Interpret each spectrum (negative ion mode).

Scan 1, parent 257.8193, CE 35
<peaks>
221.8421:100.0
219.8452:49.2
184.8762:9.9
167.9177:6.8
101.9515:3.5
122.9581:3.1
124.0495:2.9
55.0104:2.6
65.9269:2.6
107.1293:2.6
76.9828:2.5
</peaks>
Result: Reads as inorganic or metal-containing ion. Elutes at 67 s.

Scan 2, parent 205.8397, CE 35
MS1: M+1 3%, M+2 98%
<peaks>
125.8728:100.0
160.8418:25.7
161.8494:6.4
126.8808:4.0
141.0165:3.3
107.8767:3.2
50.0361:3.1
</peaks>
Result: Reads as inorganic or metal-containing ion. Elutes at 68 s.

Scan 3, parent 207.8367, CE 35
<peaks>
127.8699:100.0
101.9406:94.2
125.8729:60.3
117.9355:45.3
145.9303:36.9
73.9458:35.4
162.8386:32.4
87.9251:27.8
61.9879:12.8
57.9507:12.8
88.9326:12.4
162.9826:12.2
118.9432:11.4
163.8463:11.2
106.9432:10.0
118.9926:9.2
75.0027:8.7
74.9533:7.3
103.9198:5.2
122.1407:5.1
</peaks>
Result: Reads as inorganic or metal-containing ion. The spectrum may be mixed. Elutes at 68 s.

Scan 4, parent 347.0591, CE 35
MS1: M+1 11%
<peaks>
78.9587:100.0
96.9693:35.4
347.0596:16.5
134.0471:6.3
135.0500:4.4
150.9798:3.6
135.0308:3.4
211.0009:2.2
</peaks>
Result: [M-H]- of C10H14N5O7P, probably adenosine 5'-monophosphate, Nc1ncnc2c1ncn2C1OC(COP(=O)(O)O)C(O)C1O. Class: Purine nucleotides. The selected precursor is its M+1 isotope peak. Elutes at 68 s.

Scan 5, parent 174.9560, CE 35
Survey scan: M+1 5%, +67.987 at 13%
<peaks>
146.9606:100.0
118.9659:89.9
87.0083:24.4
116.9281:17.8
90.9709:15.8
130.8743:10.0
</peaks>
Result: Likely calcium adduct ion: CaC3H3O6-. Elutes at 68 s.

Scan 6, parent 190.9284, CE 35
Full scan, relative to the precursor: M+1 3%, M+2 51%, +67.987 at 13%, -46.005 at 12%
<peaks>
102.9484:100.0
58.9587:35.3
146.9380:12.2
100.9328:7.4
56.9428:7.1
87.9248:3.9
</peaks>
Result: Reads as inorganic or metal-containing ion. Elutes at 68 s.

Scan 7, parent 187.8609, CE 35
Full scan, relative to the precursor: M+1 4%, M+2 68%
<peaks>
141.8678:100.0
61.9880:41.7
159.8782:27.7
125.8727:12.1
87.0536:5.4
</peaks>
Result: Reads as inorganic or metal-containing ion. Elutes at 68 s.

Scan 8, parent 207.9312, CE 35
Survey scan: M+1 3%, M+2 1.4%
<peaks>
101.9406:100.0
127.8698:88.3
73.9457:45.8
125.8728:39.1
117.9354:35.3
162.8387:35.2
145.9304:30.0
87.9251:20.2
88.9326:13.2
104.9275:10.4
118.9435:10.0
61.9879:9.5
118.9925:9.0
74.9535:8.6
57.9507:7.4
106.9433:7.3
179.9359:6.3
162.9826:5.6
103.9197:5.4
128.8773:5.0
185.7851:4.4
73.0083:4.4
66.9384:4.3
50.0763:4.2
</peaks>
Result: Reads as inorganic or metal-containing ion. Elutes at 69 s.

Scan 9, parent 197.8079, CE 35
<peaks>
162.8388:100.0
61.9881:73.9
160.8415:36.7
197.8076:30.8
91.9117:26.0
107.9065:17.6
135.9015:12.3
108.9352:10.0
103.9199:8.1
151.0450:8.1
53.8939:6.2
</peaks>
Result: Reads as inorganic or metal-containing ion. This scan alone may not settle the call. Elutes at 69 s.

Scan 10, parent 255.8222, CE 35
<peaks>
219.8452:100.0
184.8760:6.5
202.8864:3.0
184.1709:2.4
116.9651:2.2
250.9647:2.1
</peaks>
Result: Reads as inorganic or metal-containing ion. Elutes at 70 s.

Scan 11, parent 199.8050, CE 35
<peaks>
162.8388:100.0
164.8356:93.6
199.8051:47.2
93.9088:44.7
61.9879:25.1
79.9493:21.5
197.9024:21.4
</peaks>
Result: Reads as inorganic or metal-containing ion. Elutes at 70 s.

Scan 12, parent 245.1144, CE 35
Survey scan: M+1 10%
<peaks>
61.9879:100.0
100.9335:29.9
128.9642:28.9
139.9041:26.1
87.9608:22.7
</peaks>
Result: Tentative composition C10H17N2O5-. Much of the strong signal is not assigned to this ion. Elutes at 70 s.

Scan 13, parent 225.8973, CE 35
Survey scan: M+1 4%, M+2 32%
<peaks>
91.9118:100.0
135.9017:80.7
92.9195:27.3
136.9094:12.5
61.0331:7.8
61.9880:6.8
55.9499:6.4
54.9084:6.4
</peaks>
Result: Reads as inorganic or metal-containing ion. Elutes at 70 s.

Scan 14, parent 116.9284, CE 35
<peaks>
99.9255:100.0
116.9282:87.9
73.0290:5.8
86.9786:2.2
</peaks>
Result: Reads as inorganic or metal-containing ion. Elutes at 71 s.

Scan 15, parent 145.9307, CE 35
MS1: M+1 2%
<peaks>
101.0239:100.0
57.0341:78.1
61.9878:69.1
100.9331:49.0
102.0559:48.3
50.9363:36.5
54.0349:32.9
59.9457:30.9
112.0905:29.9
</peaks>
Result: Reads as inorganic or metal-containing ion. This scan alone may not settle the call. Elutes at 71 s.

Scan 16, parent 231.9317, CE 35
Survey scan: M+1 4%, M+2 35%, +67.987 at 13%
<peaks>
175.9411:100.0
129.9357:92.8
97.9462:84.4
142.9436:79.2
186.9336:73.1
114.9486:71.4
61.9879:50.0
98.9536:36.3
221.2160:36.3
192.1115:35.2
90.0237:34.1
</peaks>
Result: Reads as inorganic or metal-containing ion. Elutes at 71 s.

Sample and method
Organism: Vibrio cholerae
Mass spectrometer: Thermo Fusion Orbitrap
Study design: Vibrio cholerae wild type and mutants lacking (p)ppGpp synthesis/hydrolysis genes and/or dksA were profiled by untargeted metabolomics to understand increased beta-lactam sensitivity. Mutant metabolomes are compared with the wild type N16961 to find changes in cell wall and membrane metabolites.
Sample: material: bacterial cells; method: rp neg; strain: N16961 background; sample source: Bacterial origin; factor: mutanat
Data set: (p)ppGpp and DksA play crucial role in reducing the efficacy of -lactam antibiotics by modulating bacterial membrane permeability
